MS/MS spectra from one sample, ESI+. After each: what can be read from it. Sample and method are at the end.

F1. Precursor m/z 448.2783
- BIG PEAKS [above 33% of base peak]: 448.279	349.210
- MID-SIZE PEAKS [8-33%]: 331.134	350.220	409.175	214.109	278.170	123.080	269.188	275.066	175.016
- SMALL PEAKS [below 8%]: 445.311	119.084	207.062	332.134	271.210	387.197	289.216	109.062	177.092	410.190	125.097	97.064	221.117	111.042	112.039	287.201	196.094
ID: C22H39N3NaO5+; most likely C22H39N3O5 as [M+Na]+. No structure assigned. This ion alone may not settle the call. Confidence 0.90. tR 268 s.

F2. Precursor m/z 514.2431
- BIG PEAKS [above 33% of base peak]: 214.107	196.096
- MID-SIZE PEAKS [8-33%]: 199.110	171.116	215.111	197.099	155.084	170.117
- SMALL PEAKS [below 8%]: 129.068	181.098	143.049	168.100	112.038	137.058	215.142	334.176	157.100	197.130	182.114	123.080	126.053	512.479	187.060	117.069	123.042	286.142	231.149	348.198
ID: Best ion formula, uncertain: C28H36NO8+. This ion alone may not settle the call. Confidence 0.57. tR 303 s.

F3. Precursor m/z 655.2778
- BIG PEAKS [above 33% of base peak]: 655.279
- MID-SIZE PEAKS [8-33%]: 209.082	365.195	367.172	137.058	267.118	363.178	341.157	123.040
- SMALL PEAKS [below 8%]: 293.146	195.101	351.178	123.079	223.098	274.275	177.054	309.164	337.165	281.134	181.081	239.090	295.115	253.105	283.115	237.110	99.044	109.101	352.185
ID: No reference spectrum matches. No confident formula. Small ions: 109.101 C8H13+, 99.044 C5H7O2+. tR 245 s.

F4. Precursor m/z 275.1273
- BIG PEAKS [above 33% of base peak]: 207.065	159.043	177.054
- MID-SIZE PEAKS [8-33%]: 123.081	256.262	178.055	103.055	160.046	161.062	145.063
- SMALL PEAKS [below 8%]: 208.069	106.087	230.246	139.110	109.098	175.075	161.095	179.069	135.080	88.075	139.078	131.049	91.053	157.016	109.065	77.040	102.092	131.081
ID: The ion is C16H19O4+. Confidence 1.00. tR 245 s.
Candidates, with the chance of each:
  C=CC(C)=CCc1c(O)c2c(c(C)c1OC)COC2=O as [M+H]+: 28%
  COc1c(C)c2c(c(O)c1CC=C(C)CCO)C(=O)OC2 as [M+H-H2O]+ (in silico): 10%
  COCC(C)=CCc1c(O)c2c(c(C)c1OC)COC2=O as [M+H-H2O]+: 7%
  not listed: 55%

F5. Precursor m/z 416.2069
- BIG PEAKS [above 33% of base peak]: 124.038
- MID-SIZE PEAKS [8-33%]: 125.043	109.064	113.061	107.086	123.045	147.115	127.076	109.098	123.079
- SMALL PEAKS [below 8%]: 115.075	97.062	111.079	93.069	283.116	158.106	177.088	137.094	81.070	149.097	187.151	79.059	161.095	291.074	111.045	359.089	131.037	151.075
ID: Best ion formula, uncertain: C23H30NO6+. Confidence 0.82. tR 254 s.

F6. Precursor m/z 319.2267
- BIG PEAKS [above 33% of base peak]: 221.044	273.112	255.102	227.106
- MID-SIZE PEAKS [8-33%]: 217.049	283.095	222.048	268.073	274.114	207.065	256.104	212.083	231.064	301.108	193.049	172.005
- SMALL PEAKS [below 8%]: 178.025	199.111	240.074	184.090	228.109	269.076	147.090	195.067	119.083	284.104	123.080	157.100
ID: Best ion formula, uncertain: C20H31O3+. Much of the strong signal is not assigned to this ion. tR 223 s.

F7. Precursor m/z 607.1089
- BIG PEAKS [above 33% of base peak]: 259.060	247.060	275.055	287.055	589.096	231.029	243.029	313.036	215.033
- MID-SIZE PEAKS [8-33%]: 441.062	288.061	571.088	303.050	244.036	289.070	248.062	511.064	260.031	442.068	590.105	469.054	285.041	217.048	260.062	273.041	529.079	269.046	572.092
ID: The ion is C30H23O14+. Likely class: Naphthopyrans. Confidence 1.00. tR 277 s.

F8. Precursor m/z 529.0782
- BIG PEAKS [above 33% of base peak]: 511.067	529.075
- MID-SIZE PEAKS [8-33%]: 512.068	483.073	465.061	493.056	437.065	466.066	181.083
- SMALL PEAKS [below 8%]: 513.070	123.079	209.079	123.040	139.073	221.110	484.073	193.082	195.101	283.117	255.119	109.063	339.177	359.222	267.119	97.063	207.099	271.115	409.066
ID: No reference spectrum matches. No confident formula. Losses from the precursor: H2O to 511.067, 2 H2O to 493.056, CH2O2 + H2O to 465.061. tR 255 s.

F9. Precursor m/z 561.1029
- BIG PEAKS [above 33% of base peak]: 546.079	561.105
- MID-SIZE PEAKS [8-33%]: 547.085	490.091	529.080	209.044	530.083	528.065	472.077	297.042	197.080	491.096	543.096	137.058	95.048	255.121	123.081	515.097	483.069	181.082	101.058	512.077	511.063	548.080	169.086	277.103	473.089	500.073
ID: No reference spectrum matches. No confident formula. Losses from the precursor: CH2O2 to 515.097. Small ions: 169.086 C9H13O3+. tR 225 s.

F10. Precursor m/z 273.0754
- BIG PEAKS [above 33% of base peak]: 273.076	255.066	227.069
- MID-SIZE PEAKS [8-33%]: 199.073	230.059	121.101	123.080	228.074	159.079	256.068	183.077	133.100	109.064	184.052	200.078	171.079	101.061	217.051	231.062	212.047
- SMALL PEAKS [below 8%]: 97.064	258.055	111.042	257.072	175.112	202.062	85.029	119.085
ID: The ion is C15H13O5+. tR 291 s.

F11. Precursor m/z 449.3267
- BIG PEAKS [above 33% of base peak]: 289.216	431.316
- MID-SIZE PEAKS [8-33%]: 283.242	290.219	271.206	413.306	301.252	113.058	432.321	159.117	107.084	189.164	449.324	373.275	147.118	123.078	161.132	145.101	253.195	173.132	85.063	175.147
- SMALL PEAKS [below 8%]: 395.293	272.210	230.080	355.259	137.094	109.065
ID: C27H45O5+; most likely C27H44O5 as [M+H]+. No structure assigned. This scan alone may not settle the call. Confidence 0.86. tR 243 s.
Candidates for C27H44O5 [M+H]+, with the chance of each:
  Digitogenin, CC1CCC2(OC1)OC1C(O)C3C4CCC5CC(O)C(O)CC5(C)C4CCC3(C)C1C2C: 12%
  Agigenin, CC1CCC2(OC1)OC1CC3C4CC(O)C5CC(O)C(O)CC5(C)C4CCC3(C)C1C2C: 8%
  CC1CCC2(OC1)OC1CC3C4CCC5C(O)C(O)C(O)CC5(C)C4CCC3(C)C1C2C: 3%
  not listed: 77%

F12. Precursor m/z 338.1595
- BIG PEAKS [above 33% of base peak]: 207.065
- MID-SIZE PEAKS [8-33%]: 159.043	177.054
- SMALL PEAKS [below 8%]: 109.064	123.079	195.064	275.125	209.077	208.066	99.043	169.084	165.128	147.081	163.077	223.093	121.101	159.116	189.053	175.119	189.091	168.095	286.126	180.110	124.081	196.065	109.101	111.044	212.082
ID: Tentatively mycophenolic acid, COc1c(C)c2c(c(O)c1CC=C(C)CCC(=O)O)C(=O)OC2 (C17H20O6, [M+NH4]+). Likely class: Isocoumarans. Confidence 0.53. tR 241 s.
Candidates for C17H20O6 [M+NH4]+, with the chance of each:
  mycophenolic acid, COc1c(C)c2c(c(O)c1CC=C(C)CCC(=O)O)C(=O)OC2: 53%
  COc1c(C)c2c(c(O)c1CCC1(C)CCC(=O)O1)C(=O)OC2: 11%
  COc1c(CC=C(C)CCC(=O)O)cc2c(c1C)C(O)OC2=O: 8%
  COc1c(C)c2c(c3c1CCC(C)(CCC(=O)O)O3)C(=O)OC2: 8%
  COc1c(C)c2c(c(O)c1CC=C(C)CCC(=O)O)C(=O)CO2: 6%
  not listed: 14%

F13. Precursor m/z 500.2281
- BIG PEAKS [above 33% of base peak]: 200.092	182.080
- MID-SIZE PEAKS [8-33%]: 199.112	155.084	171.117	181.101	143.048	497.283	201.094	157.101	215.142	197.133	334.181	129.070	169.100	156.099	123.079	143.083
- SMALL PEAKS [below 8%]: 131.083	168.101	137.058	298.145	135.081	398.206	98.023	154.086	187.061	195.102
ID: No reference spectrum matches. No confident formula. Small ions: 171.117 C13H15+, 169.100 C13H13+, 157.101 C12H13+, 155.084 C12H11+, 98.023 C4H4NO2+. tR 283 s.

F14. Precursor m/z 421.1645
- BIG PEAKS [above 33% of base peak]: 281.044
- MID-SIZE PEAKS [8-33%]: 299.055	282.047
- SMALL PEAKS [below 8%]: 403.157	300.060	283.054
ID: Best ion formula, uncertain: C25H25O6+. Confidence 0.83. tR 281 s.

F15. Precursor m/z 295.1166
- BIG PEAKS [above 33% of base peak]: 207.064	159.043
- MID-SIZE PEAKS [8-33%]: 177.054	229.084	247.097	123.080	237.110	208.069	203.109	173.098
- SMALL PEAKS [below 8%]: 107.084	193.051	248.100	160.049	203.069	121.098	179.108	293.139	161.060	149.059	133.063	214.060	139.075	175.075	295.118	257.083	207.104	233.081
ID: C15H19O6+; most likely C15H18O6 as [M+H]+. No structure assigned. Confidence 0.76. tR 223 s.
Candidates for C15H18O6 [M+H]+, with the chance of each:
  COc1c(C)c2c(c(O)c1CCC(C)C(=O)O)C(=O)OC2: 22%
  COc1c(CCC(C)C(=O)O)c(O)c(C)c2c1C(=O)OC2: 13%
  not listed: 65%

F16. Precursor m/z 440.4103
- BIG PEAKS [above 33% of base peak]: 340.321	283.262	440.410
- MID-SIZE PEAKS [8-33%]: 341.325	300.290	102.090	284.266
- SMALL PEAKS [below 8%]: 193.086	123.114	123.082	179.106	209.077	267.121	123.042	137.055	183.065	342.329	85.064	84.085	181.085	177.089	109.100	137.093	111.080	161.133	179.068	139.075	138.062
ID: Best ion formula, uncertain: C27H54NO3+. This scan alone may not settle the call. Confidence 0.81. tR 315 s.

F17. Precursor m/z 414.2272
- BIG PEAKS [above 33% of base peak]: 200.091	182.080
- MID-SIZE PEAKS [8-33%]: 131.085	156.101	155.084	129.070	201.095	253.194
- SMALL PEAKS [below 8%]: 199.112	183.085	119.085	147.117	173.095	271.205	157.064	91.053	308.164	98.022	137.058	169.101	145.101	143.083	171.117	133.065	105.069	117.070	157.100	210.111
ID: Best ion formula, uncertain: C24H32NO5+. This ion alone may not settle the call. Confidence 0.72. tR 280 s.

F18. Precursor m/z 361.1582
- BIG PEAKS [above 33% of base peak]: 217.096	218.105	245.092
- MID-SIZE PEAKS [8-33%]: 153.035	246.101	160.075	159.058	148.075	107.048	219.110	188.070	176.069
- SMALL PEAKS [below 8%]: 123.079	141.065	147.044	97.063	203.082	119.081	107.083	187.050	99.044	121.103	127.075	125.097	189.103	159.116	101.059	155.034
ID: Likely Fusaperazine E, CSC1C(=O)N(C)C(=Cc2ccc(OCC=C(C)C)cc2)C(=O)N1C (C19H24N2O3S, [M+H]+). Likely class: Carboxylic acids and derivatives. Confidence 0.80. tR 275 s.
Candidates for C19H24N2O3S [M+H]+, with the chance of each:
  Fusaperazine E, CSC1C(=O)N(C)C(=Cc2ccc(OCC=C(C)C)cc2)C(=O)N1C: 80%
  not listed: 20%

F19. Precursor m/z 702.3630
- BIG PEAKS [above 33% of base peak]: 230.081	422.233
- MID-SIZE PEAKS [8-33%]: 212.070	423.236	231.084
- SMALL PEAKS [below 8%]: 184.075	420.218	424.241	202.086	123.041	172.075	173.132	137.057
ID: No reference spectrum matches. No confident formula. tR 286 s.

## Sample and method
Organism or sample type: Chrysosporium merdarium
Instrument: impact HD
Preparation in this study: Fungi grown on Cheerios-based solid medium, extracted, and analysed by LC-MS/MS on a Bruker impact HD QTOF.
Material: fungal culture extract
Medium: Cheerios-based medium
Study: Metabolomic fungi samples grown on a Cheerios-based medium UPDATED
